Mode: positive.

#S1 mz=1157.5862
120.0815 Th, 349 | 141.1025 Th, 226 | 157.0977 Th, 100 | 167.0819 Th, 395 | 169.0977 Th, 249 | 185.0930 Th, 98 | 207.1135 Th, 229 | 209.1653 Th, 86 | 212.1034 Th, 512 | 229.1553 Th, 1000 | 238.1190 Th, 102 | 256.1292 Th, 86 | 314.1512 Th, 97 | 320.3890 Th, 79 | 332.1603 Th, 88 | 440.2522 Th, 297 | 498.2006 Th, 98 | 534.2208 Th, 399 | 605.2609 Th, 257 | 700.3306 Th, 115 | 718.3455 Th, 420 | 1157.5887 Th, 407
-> Small ions: 169.0977 C8H13N2O2+, 167.0819 C8H11N2O2+, 157.0977 C7H13N2O2+, 141.1025 C7H13N2O+, 120.0815 C8H10N+. Commonly read as 120.0815 (phenylalanine immonium), though other structures fit. No confident formula. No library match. Elutes at 10.0 min.

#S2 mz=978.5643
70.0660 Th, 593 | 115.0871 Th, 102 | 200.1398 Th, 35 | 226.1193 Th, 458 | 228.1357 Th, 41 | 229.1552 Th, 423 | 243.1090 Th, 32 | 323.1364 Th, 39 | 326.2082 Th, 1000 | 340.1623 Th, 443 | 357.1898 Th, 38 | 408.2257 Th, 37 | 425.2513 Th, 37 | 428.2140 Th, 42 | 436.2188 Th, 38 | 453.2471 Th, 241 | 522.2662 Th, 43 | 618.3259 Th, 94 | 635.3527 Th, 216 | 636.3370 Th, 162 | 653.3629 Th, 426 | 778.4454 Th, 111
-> Likely formula C45H75N11O13 ([M+H]+, ion C45H76N11O13+). Estimated probability 0.74. Elutes at 10.0 min.
Fragment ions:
- 70.0660 C4H8N+
- 115.0871 C5H11N2O+
- 226.1193 C10H16N3O3+
- 228.1357 C10H18N3O3+
- 229.1552 C11H21N2O3+
- 326.2082 C16H28N3O4+
- 778.4454 C31H60N11O12+

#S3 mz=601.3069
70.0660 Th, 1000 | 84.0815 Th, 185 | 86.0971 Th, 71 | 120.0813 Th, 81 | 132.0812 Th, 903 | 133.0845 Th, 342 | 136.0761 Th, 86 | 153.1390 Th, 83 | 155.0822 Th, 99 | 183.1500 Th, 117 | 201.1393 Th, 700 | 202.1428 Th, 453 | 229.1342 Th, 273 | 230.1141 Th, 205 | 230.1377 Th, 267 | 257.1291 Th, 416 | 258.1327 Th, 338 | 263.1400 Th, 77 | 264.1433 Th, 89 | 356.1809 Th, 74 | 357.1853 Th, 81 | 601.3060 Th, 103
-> Tentative composition C30H42N5O8+. What was isolated is the M+1 isotope of that ion. Estimated probability 0.71. Elutes at 9.9 min.

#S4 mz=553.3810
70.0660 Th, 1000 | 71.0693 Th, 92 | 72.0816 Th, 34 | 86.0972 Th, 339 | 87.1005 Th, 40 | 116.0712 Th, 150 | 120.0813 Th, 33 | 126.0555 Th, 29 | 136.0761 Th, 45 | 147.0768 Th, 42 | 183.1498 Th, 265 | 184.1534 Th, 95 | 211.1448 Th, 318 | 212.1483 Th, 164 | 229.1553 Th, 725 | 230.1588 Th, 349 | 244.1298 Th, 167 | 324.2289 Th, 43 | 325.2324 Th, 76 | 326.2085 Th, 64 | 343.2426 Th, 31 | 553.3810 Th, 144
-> Likely formula C28H49N5O6 ([M+H]+, ion C28H50N5O6+). What was isolated is the M+1 isotope of that ion. Estimated probability 0.92. Elutes at 10.0 min.

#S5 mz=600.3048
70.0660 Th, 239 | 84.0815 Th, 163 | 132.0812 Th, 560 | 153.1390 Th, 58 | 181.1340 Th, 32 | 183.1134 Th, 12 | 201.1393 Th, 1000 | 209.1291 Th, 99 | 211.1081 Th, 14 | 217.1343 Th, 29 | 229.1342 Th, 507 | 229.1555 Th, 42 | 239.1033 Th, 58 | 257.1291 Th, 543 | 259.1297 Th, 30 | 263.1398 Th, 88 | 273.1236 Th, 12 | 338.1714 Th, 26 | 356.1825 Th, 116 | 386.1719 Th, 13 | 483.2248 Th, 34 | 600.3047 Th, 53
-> Likely formula C30H41N5O8 ([M+H]+, ion C30H42N5O8+). Estimated probability 0.76. Elutes at 10.0 min.
Fragment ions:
- 70.0660 C4H8N+
- 84.0815 C5H10N+
- 132.0812 C9H10N+
- 153.1390 C9H17N2+
- 201.1393 C13H17N2+
- 209.1291 C11H17N2O2+
- 229.1342 C14H17N2O+
- 229.1555 C11H21N2O3+
- 239.1033 C11H15N2O4+
- 257.1291 C15H17N2O2+
- 263.1398 C14H19N2O3+
- 356.1825 C16H26N3O6+
- 600.3047 C30H42N5O8+ precursor

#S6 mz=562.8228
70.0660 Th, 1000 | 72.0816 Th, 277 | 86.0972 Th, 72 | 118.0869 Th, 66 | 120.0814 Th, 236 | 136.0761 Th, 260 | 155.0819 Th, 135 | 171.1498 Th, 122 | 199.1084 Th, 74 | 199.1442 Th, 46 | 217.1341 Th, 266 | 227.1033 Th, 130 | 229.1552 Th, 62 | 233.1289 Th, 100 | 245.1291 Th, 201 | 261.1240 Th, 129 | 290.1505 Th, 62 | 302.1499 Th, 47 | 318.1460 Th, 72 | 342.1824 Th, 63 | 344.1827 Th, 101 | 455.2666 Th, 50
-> Small ions: 171.1498 C9H19N2O+, 155.0819 C7H11N2O2+, 136.0761 C8H10NO+, 120.0814 C8H10N+, 118.0869 C5H12NO2+, 86.0972 C5H12N+. Commonly read as 136.0761 (tyrosine immonium), 120.0814 (phenylalanine immonium), though other structures fit. No confident formula. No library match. Elutes at 10.0 min.

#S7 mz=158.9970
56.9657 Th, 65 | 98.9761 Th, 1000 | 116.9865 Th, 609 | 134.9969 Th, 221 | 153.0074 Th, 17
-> Reads as inorganic or metal-containing ion. Estimated probability 0.80. Elutes at 10.0 min.

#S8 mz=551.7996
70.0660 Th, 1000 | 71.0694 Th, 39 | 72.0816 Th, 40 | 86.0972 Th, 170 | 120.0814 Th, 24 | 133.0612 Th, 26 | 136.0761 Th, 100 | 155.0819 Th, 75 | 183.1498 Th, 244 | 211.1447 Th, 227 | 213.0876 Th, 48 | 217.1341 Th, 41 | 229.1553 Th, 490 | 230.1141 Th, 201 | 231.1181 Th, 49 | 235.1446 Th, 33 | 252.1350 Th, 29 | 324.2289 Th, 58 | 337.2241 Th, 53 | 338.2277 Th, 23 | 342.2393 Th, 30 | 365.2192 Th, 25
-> Small ions: 155.0819 C7H11N2O2+, 136.0761 C8H10NO+, 86.0972 C5H12N+. Commonly read as 86.0972 (leucine or isoleucine immonium), though other structures fit. No confident formula. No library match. Elutes at 9.9 min.

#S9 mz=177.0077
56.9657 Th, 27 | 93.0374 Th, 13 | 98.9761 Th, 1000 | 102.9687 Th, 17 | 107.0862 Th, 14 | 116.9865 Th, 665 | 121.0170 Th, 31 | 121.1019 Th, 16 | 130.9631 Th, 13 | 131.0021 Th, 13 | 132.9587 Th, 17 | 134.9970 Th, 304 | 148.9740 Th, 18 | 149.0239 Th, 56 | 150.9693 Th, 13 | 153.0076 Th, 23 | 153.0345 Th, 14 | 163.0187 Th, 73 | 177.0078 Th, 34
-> Reads as calcium adduct ion (CaC4H9O5+). Estimated probability 0.91. Elutes at 10.0 min.

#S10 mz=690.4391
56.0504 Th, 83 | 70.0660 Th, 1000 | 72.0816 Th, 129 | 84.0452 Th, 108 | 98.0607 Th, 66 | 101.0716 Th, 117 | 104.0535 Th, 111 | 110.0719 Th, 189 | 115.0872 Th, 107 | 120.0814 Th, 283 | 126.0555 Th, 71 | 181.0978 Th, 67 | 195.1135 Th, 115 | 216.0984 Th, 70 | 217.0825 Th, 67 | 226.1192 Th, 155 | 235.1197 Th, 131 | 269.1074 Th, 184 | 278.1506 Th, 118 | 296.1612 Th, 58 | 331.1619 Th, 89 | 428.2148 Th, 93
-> Likely formula C34H56N8O7 ([M+H]+, ion C34H57N8O7+). What was isolated is the M+1 isotope of that ion. Estimated probability 0.82. Elutes at 10.0 min.

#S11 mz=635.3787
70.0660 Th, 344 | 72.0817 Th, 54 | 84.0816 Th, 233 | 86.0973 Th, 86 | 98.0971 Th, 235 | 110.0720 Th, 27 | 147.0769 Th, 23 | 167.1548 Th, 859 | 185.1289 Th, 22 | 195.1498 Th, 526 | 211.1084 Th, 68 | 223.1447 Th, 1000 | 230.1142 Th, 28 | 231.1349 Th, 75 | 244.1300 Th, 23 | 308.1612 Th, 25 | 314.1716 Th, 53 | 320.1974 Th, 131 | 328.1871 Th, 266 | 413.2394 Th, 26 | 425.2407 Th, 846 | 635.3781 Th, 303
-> Likely formula C31H50N6O8 ([M+H]+, ion C31H51N6O8+). Estimated probability 0.83. Elutes at 9.9 min.
Fragment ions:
- 70.0660 C4H8N+
- 72.0817 C4H10N+
- 84.0816 C5H10N+
- 86.0973 C5H12N+
- 98.0971 C6H12N+
- 167.1548 C10H19N2+
- 195.1498 C11H19N2O+
- 211.1084 C10H15N2O3+
- 223.1447 C12H19N2O2+
- 231.1349 C10H19N2O4+
- 314.1716 C14H24N3O5+
- 320.1974 C17H26N3O3+
- 328.1871 C15H26N3O5+
- 425.2407 C20H33N4O6+
- 635.3781 C31H51N6O8+ precursor

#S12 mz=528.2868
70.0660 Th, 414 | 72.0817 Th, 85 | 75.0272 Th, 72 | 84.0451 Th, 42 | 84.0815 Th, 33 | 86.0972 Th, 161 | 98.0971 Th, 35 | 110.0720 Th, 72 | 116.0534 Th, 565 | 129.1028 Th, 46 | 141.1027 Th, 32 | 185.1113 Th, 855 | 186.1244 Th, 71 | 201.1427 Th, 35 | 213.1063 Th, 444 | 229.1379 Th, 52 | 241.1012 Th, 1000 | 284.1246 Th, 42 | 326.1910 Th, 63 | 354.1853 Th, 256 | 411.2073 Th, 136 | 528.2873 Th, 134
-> Small ions: 110.0720 C5H8N3+, 86.0972 C5H12N+. Commonly read as 86.0972 (leucine or isoleucine immonium), though other structures fit. Formula candidates: C24H42N5O6S+ (score 0.22, explains 85%). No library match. Elutes at 9.9 min.

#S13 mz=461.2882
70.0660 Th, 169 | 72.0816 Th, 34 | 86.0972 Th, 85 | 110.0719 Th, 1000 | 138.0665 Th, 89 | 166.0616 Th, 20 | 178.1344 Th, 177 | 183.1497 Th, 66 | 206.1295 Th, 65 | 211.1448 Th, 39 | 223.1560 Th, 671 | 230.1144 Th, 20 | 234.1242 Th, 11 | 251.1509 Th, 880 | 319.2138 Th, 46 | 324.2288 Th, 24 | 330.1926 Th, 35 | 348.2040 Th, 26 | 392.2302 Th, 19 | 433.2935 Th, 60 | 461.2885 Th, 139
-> Small ions: 138.0665 C6H8N3O+, 110.0719 C5H8N3+, 86.0972 C5H12N+. Commonly read as 110.0719 (histidine immonium), though other structures fit. Formula candidates: C23H37N6O4+ (score 0.19, explains 88%). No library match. Elutes at 10.0 min.

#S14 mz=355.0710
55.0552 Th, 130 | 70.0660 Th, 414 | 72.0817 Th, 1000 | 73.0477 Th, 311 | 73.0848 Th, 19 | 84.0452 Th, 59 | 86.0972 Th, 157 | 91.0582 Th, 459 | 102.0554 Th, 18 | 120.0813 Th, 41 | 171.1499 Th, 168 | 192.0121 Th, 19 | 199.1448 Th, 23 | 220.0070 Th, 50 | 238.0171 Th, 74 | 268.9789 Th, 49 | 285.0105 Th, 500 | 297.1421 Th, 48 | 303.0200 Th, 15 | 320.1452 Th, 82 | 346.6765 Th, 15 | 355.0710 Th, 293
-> Reads as metal adduct ion. This scan alone may not settle the call. Estimated probability 0.95. Elutes at 9.9 min.

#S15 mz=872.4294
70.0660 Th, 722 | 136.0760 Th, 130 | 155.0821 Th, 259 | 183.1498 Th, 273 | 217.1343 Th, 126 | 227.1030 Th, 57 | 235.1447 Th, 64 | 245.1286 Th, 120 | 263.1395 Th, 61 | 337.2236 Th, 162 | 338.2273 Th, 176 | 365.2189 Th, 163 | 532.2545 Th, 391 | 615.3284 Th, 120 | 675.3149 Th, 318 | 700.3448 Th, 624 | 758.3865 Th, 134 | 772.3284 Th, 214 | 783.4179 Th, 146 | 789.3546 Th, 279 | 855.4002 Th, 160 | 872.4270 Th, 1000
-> Small ions: 155.0821 C7H11N2O2+, 136.0760 C8H10NO+. Commonly read as 136.0760 (tyrosine immonium), though other structures fit. No confident formula. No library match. Elutes at 9.9 min.

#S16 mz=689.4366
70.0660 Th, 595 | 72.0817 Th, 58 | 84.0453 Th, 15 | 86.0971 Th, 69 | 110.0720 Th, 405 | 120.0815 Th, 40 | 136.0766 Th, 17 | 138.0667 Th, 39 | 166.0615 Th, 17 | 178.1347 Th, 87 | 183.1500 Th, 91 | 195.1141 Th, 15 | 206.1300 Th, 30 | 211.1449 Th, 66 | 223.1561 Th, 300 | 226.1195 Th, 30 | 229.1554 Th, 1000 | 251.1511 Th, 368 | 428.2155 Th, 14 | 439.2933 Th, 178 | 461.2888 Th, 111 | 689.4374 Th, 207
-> [M+H]+ of C34H56N8O7; a weak lead is CC(C)CC(NC(=O)C1CCCN1C(=O)C(CC(C)C)NC(=O)C1CCCN1C(=O)C(CC(C)C)NC(=O)C(N)Cc1cnc[nH]1)C(=O)O or something close to it. Estimated probability 0.51. Elutes at 9.9 min.
Fragment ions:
- 70.0660 C4H8N+
- 72.0817 C4H10N+
- 86.0971 C5H12N+
- 110.0720 C5H8N3+
- 178.1347 C10H16N3+
- 183.1500 C10H19N2O+
- 211.1449 C11H19N2O2+
- 223.1561 C11H19N4O+
- 229.1554 C11H21N2O3+
- 251.1511 C12H19N4O2+
- 461.2888 C23H37N6O4+
- 689.4374 C34H57N8O7+ precursor
Ranked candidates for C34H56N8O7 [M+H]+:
- CC(C)CC(NC(=O)C1CCCN1C(=O)C(CC(C)C)NC(=O)C1CCCN1C(=O)C(CC(C)C)NC(=O)C(N)Cc1cnc[nH]1)C(=O)O (31%)
- CC(C)CC(N)C(=O)NC(Cc1cnc[nH]1)C(=O)NC(CC(C)C)C(=O)N1CCCC1C(=O)NC(CC(C)C)C(=O)N1CCCC1C(=O)O (4%)
- other (65%)

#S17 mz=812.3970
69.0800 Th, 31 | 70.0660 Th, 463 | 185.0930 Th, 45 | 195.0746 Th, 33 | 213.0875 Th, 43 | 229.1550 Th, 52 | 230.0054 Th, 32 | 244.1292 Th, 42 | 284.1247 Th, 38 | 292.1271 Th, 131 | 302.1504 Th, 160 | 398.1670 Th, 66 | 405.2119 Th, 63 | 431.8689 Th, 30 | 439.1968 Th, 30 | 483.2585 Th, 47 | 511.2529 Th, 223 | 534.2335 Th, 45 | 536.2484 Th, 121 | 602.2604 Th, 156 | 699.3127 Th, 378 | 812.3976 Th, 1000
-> [M+Na]+ of C41H55N7O9; a weak lead is CCC(C)C(NC(=O)C1CCCN1C(=O)CNC(=O)C1CCCN1C(=O)C(Cc1ccccc1)NC(=O)C1CCCN1C(=O)C(N)Cc1ccc(O)cc1)C(=O)O or something close to it. This scan alone may not settle the call. Estimated probability 0.58. Elutes at 9.9 min.
Fragment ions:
- 70.0660 C4H8N+
- 185.0930 C8H13N2O3+
- 195.0746 C7H12N2NaO3+
- 229.1550 C11H21N2O3+
- 230.0054 C6H4N3O7+
- 302.1504 C16H20N3O3+
- 511.2529 C22H35N6O8+
- 699.3127 C35H44N6NaO8+
- 812.3976 C41H55N7NaO9+ precursor
Ranked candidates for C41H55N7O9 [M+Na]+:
- CCC(C)C(NC(=O)C1CCCN1C(=O)CNC(=O)C1CCCN1C(=O)C(Cc1ccccc1)NC(=O)C1CCCN1C(=O)C(N)Cc1ccc(O)cc1)C(=O)O (58%)
- CC(C)CC(NC(=O)C1CCCN1C(=O)CNC(=O)C1CCCN1C(=O)C(Cc1ccccc1)NC(=O)C1CCCN1C(=O)C(N)Cc1ccc(O)cc1)C(=O)O (in silico) (3%)
- other (39%)

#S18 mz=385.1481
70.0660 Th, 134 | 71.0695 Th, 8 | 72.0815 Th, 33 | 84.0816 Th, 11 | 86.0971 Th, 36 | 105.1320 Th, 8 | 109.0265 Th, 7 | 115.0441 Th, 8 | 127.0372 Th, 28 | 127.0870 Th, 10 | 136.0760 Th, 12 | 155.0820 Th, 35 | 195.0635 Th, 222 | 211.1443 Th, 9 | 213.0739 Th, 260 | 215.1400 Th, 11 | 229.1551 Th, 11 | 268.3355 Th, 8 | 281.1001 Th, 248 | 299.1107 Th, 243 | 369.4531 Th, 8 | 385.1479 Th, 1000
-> Small ions: 155.0820 C7H11N2O2+, 86.0971 C5H12N+. Formula candidates: C14H21N6O7+ (score 0.12, explains 70%). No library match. Elutes at 9.9 min.

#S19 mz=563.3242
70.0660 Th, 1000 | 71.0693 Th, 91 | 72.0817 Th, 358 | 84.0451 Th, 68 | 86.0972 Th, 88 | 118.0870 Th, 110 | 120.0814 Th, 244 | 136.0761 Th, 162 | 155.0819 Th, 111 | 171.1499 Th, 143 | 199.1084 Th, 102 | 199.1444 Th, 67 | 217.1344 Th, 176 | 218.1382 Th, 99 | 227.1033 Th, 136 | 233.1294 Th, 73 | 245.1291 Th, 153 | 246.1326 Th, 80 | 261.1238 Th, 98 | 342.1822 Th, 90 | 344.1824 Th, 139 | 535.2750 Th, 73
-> Small ions: 171.1499 C9H19N2O+, 155.0819 C7H11N2O2+, 136.0761 C8H10NO+, 120.0814 C8H10N+, 118.0870 C5H12NO2+, 84.0451 C4H6NO+. Commonly read as 136.0761 (tyrosine immonium), 120.0814 (phenylalanine immonium), though other structures fit. No confident formula. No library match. Elutes at 10.0 min.

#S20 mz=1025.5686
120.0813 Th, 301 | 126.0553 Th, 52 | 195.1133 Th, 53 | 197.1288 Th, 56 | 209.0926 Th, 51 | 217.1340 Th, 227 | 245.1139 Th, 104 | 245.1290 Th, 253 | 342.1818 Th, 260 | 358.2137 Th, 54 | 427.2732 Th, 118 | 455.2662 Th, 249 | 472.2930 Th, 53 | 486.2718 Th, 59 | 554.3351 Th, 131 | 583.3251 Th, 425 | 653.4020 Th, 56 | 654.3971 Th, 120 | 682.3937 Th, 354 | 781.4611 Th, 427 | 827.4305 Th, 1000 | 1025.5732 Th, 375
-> Tentative composition C50H77N10O13+. Estimated probability 0.55. Elutes at 10.0 min.
Fragment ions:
- 120.0813 C8H10N+
- 126.0553 C6H8NO2+
- 195.1133 C10H15N2O2+
- 197.1288 C10H17N2O2+
- 209.0926 C10H13N2O3+
- 217.1340 C13H17N2O+
- 245.1139 C10H17N2O5+
- 245.1290 C14H17N2O2+
- 342.1818 C19H24N3O3+
- 358.2137 C20H28N3O3+
- 1025.5732 C50H77N10O13+ precursor

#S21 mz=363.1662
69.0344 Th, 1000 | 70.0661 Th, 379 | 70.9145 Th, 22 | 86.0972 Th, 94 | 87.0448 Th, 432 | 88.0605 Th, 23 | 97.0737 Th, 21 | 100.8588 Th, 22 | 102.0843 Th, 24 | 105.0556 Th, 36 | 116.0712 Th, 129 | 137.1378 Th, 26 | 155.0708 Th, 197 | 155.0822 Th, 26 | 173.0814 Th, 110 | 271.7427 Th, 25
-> Small ions: 173.0814 C8H13O4+, 155.0708 C8H11O3+, 116.0712 C5H10NO2+, 87.0448 C4H7O2+, 86.0972 C5H12N+. No confident formula. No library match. Elutes at 10.0 min.

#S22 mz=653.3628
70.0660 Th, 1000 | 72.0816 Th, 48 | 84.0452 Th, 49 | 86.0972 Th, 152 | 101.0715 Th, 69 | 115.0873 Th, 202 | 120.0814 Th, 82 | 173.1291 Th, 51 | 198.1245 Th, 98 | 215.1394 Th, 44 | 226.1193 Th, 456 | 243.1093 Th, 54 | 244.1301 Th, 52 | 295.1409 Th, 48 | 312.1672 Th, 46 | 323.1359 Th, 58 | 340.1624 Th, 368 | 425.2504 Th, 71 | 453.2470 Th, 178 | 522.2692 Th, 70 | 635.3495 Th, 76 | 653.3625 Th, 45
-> Likely formula C29H48N8O9 ([M+H]+, ion C29H49N8O9+). Estimated probability 0.88. Elutes at 10.0 min.
Fragment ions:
- 70.0660 C4H8N+
- 72.0816 C4H10N+
- 84.0452 C4H6NO+
- 86.0972 C5H12N+
- 101.0715 C4H9N2O+
- 115.0873 C5H11N2O+
- 120.0814 C8H10N+
- 173.1291 C8H17N2O2+
- 198.1245 C9H16N3O2+
- 215.1394 C10H19N2O3+
- 226.1193 C10H16N3O3+
- 243.1093 C9H15N4O4+
- 244.1301 C10H18N3O4+
- 295.1409 C13H19N4O4+
- 323.1359 C14H19N4O5+
- 425.2504 C18H37N2O9+
- 453.2470 C20H33N6O6+
- 522.2692 C23H36N7O7+
- 653.3625 C29H49N8O9+ precursor

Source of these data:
Species: Pseudomonas fluorescens
MS platform: Q Exactive
Preparation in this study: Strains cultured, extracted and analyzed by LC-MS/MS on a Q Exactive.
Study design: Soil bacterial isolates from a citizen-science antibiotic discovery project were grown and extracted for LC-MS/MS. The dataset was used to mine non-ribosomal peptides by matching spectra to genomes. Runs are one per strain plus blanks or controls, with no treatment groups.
Strain: XD-MeHg-B2
Title: Tiny Earth JGI strains Batch 1
Accession: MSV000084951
